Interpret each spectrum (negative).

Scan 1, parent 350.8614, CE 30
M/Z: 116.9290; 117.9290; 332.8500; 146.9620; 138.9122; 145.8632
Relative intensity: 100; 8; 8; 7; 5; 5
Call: Likely inorganic or metal-containing ion. Estimated probability 0.80. RT 1.0 min.

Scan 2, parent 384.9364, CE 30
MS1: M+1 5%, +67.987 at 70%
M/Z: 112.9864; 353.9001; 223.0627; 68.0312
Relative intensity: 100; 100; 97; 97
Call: Likely salt cluster ion: C6O6F9Na2-. This scan alone may not settle the call. Estimated probability 0.82. RT 1.0 min.

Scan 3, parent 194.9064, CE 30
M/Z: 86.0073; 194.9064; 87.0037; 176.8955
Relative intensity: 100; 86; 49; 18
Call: Likely inorganic or metal-containing ion. This scan alone may not settle the call. Estimated probability 0.78. The spectrum may be mixed. RT 0.9 min.

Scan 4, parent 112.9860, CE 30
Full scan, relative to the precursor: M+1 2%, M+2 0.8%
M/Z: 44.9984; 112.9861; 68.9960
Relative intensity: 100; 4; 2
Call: Best ion formula, uncertain: C2F3O2-. Some main peaks are unassigned, so the spectrum may be mixed. RT 1.0 min.

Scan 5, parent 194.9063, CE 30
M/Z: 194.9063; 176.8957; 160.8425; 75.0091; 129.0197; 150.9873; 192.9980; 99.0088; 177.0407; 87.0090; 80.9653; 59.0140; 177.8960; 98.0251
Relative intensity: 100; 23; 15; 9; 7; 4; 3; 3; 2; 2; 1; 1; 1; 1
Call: Likely inorganic or metal-containing ion. This scan alone may not settle the call. Estimated probability 0.78. RT 0.7 min.

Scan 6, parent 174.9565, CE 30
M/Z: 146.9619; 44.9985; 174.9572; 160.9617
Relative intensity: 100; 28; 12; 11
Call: Neutral losses: CO to 146.9619. Best ion formula, uncertain: CH5O6P2-. This scan alone may not settle the call. Estimated probability 0.68. RT 0.9 min.
Candidates for CH6O6P2 [M-H]-, with the chance of each: Medronic acid, O=P(O)(O)CP(=O)(O)O 0.32 | none of these 0.68

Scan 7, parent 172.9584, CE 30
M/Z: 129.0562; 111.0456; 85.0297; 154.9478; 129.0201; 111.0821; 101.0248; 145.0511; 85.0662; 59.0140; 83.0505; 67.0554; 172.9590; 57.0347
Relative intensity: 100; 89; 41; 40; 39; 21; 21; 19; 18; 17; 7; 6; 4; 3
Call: Neutral losses: H2O to 154.9478. The spectrum may be mixed. RT 0.7 min.

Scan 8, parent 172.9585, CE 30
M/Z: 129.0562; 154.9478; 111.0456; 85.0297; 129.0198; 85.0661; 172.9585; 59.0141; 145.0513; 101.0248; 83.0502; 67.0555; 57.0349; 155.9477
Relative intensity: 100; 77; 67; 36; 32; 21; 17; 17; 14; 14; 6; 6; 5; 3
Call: Neutral losses: H2O to 154.9478. Ion formula C2H5O5S2-; adduct and structure open. This ion alone may not settle the call. Some main peaks are unassigned, so the spectrum may be mixed. The spectrum may be mixed. RT 1.0 min.

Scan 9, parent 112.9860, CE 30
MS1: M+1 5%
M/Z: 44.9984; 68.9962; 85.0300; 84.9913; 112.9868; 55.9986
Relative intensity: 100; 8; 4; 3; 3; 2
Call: Best ion formula, uncertain: C2F3O2-. Some main peaks are unassigned, so the spectrum may be mixed. RT 0.8 min.

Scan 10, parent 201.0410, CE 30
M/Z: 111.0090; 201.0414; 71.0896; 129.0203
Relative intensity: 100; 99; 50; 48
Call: Ion C8H9O6-, likely [M-H]- of C8H10O6; structure open. Estimated probability 0.79. RT 0.8 min.
Candidates for C8H10O6 [M-H]-, with the chance of each: 2-ethoxycarbonyl-5-oxooxolane-3-carboxylic acid, CCOC(=O)C1OC(=O)CC1C(=O)O 0.09 | COC(=O)C1C2OC2C(O)C2OC21O 0.07 | CCOC1=C(O)C(C(=O)CO)OC1=O (in silico) 0.04 | none of these 0.80

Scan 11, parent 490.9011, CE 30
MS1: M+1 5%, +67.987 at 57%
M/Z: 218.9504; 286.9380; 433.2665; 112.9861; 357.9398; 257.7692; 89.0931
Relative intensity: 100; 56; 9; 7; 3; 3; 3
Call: Likely inorganic or metal-containing ion. Estimated probability 0.80. RT 0.9 min.

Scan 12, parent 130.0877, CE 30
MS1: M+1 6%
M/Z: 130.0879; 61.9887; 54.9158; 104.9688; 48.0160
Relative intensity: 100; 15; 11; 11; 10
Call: Ion formula C6H12NO2-; adduct and structure open. RT 1.0 min.

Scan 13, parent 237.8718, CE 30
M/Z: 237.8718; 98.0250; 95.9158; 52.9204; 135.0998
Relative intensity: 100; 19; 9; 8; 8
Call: Likely inorganic or metal-containing ion. This scan alone may not settle the call. Estimated probability 0.78. RT 0.7 min.

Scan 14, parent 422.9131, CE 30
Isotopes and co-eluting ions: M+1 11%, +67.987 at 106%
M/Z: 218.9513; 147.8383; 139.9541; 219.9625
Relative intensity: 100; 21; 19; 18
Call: Likely inorganic or metal-containing ion. Estimated probability 0.65. RT 0.9 min.

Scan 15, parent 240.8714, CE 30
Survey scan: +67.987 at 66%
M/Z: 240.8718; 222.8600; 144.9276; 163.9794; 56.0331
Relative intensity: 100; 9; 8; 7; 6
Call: Likely inorganic or metal-containing ion. Estimated probability 0.65. RT 0.7 min.

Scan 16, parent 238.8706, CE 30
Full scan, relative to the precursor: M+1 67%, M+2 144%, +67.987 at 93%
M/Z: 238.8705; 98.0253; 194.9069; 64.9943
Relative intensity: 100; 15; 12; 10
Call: Likely inorganic or metal-containing ion. This scan alone may not settle the call. Estimated probability 0.78. RT 0.7 min.

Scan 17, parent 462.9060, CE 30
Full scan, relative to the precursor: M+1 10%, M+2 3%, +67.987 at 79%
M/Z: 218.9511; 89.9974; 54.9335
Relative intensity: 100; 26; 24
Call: Likely inorganic or metal-containing ion. This scan alone may not settle the call. Estimated probability 0.78. RT 1.0 min.

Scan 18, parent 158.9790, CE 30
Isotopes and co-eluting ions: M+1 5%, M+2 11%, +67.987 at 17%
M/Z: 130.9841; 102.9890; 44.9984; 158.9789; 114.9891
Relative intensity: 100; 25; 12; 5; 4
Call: Likely magnesium adduct ion: MgC3H3O6-. Estimated probability 0.86. RT 0.9 min.

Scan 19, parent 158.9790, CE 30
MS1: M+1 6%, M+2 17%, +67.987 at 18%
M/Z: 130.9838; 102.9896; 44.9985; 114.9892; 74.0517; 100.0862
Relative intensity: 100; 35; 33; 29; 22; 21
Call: Likely magnesium adduct ion: MgC3H3O6-. Estimated probability 0.86. RT 1.0 min.

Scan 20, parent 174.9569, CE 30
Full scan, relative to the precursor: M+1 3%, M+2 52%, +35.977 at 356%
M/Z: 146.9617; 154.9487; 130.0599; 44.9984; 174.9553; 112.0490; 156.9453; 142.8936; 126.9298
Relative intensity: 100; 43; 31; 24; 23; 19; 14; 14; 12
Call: Neutral losses: H2O to 156.9453, CO to 146.9617. Best ion formula, uncertain: CH5O6P2-. This scan alone may not settle the call. RT 0.7 min.

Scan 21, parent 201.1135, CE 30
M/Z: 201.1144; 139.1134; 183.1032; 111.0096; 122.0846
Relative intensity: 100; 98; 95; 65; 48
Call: Neutral losses: H2O to 183.1032. Main product ions: 183.1032 C10H15O3-, 139.1134 C9H15O-. [M-H]- of C10H18O4; a weak lead is Sebacic acid, O=C(O)CCCCCCCCC(=O)O or something close to it. Estimated probability 0.53. The spectrum may be mixed. RT 0.9 min.
Candidates for C10H18O4 [M-H]-, with the chance of each: Sebacic acid, O=C(O)CCCCCCCCC(=O)O 0.49 | none of these 0.51

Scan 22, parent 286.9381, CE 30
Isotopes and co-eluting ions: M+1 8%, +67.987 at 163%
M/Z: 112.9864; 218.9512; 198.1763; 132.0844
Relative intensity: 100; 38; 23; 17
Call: Likely inorganic or metal-containing ion. Estimated probability 0.65. RT 0.9 min.

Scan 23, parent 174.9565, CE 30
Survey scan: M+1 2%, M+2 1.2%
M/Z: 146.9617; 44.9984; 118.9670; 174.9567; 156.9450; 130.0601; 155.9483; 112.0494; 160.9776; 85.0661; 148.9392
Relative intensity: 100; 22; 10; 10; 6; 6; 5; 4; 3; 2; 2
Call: Likely inorganic or metal-containing ion. This scan alone may not settle the call. Estimated probability 0.78. RT 0.9 min.

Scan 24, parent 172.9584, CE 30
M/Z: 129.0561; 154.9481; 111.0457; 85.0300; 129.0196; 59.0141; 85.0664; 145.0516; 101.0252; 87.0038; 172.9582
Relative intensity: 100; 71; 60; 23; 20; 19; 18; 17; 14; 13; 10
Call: Neutral losses: H2O to 154.9481. Ion formula C2H5O5S2-; adduct and structure open. This ion alone may not settle the call. Some main peaks are unassigned, so the spectrum may be mixed. The spectrum may be mixed. RT 0.9 min.

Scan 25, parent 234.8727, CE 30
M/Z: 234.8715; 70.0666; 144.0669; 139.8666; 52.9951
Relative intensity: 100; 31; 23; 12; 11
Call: Likely inorganic or metal-containing ion. This scan alone may not settle the call. Estimated probability 0.78. RT 0.7 min.

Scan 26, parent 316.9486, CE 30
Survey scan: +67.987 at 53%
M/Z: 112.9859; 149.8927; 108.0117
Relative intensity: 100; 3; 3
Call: Likely salt cluster ion: C5H5O10Na4-. This scan alone may not settle the call. Estimated probability 0.89. RT 0.9 min.

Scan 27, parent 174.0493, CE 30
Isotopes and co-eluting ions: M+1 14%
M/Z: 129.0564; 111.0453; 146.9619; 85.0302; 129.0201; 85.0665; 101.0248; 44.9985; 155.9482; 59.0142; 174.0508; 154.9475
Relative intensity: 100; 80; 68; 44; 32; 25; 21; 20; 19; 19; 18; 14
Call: Ion C7H9O5-, likely [M-H]- of C7H10O5; structure open. The selected precursor is its M+1 isotope peak. Estimated probability 0.92. RT 1.0 min.

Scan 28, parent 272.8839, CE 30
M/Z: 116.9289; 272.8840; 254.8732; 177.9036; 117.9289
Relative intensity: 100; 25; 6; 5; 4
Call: Likely inorganic or metal-containing ion. Estimated probability 0.80. RT 0.7 min.

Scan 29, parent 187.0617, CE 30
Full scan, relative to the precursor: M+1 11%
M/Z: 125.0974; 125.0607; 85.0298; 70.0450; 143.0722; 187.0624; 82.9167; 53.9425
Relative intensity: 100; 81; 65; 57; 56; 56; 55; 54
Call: Neutral losses: CO2 to 143.0722. Ion formula C8H11O5-; adduct and structure open. This scan alone may not settle the call. Some main peaks are unassigned, so the spectrum may be mixed. RT 0.7 min.

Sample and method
Source: Chryseobacterium timonianum
Acquired on: Thermo Orbitrap Exploris 120
Strain: isolate C5
Material: sterilized milk culture
Method: negative ion mode
Treatment: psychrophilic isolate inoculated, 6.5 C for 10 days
Group: psychrophile
Sample metadata: chromatography: Reversed phase; ACQUITY UPLC HSS T3 (150 x 2.1mm,1.8um)
Study: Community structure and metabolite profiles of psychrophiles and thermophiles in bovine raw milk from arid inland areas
